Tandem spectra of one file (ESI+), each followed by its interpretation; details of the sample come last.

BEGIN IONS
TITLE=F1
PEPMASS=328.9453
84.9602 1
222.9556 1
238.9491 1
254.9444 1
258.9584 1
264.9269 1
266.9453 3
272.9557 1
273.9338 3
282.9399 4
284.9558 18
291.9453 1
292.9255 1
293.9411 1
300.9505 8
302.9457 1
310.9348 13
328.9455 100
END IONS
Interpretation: Reads as inorganic or metal-containing ion. Estimated probability 0.80. Retention 0.5 min.

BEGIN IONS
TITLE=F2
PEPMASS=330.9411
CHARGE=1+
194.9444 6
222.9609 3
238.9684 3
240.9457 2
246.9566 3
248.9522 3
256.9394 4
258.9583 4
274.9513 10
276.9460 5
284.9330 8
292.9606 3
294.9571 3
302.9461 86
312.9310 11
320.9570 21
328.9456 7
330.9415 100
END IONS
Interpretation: Reads as inorganic or metal-containing ion. Estimated probability 0.80. Retention 0.6 min.

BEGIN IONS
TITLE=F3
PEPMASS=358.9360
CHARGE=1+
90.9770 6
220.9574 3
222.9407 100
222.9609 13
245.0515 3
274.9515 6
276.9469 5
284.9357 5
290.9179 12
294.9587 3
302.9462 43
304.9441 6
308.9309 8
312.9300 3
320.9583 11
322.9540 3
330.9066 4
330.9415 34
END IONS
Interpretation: Precursor loses CO to 330.9415. Candidate ion formulas, none certain: C6H10NaO10P2S+, score 0.09. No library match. Retention 0.6 min.

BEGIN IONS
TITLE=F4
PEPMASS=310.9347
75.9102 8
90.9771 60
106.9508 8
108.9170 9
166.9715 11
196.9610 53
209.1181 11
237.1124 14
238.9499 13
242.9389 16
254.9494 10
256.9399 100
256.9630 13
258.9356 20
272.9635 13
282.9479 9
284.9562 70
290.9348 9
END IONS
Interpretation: Reads as inorganic or metal-containing ion. Estimated probability 0.80. Retention 0.6 min.

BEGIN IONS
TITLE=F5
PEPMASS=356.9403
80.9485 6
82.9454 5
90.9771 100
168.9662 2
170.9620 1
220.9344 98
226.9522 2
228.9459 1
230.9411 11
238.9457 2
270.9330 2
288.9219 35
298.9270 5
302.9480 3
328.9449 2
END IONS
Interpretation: Reads as inorganic or metal-containing ion. Estimated probability 0.80. Retention 0.6 min.

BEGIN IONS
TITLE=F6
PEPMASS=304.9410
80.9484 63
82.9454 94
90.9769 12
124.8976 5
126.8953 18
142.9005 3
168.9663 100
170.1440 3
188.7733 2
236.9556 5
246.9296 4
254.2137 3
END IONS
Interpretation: Reads as inorganic or metal-containing ion. Estimated probability 0.65. Retention 0.6 min.

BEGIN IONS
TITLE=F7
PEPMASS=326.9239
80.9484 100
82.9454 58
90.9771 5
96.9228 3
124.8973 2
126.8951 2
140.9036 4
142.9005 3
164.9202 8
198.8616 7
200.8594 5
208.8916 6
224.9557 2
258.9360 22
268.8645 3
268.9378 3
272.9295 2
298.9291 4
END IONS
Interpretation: Reads as inorganic or metal-containing ion. Estimated probability 0.80. Retention 0.6 min.

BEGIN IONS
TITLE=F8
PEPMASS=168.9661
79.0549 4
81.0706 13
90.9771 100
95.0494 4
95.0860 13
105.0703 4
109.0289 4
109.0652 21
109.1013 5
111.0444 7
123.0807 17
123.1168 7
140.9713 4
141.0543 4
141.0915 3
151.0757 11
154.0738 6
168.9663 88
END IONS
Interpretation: Formula: undetermined. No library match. Retention 0.6 min.

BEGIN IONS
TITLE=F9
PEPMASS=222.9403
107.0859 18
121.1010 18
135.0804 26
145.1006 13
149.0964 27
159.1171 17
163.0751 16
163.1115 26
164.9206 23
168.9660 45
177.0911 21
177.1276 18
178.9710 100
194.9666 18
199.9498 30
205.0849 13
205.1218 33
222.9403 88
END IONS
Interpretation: Formula: undetermined. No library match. Retention 0.6 min.

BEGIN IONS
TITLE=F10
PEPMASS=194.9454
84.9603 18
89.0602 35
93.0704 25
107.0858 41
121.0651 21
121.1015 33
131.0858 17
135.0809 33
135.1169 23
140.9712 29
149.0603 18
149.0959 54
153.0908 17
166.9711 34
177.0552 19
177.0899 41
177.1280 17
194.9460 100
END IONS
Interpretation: Formula: undetermined. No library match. Retention 0.6 min.

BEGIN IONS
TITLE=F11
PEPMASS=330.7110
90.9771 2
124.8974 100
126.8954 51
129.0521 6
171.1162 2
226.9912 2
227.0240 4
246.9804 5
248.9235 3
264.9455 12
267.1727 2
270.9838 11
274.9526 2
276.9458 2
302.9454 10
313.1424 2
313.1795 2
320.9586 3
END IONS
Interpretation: Reads as inorganic or metal-containing ion. Estimated probability 0.80. Retention 0.6 min.

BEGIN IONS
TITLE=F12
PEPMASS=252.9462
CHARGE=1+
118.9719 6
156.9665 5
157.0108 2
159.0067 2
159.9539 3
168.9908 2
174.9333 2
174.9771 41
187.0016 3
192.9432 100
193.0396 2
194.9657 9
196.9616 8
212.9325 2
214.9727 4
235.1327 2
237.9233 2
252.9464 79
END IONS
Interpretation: Reads as inorganic or metal-containing ion. Estimated probability 0.80. Retention 0.7 min.

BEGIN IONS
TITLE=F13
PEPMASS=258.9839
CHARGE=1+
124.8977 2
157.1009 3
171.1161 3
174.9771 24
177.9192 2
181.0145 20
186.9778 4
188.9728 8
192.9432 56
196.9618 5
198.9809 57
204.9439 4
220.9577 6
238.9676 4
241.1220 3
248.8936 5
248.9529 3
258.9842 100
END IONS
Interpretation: Reads as inorganic or metal-containing ion. Estimated probability 0.80. Retention 0.7 min.

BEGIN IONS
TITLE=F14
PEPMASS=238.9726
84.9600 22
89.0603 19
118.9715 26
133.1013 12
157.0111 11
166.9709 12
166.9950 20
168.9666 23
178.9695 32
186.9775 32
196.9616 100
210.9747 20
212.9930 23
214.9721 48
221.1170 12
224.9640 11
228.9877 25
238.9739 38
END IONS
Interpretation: Formula: undetermined. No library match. Retention 0.7 min.

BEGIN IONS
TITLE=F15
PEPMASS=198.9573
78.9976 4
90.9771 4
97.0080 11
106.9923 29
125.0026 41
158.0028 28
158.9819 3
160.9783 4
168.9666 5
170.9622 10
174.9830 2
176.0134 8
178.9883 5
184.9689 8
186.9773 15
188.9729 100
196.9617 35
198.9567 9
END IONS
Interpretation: Reads as inorganic or metal-containing ion. A better scan would help confirm this. Estimated probability 0.74. Retention 0.7 min.

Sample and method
MS platform: Q Exactive
Study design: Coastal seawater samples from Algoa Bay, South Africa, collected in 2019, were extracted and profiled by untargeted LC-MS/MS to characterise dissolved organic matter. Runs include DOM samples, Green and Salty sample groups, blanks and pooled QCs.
Run type: blank
Project: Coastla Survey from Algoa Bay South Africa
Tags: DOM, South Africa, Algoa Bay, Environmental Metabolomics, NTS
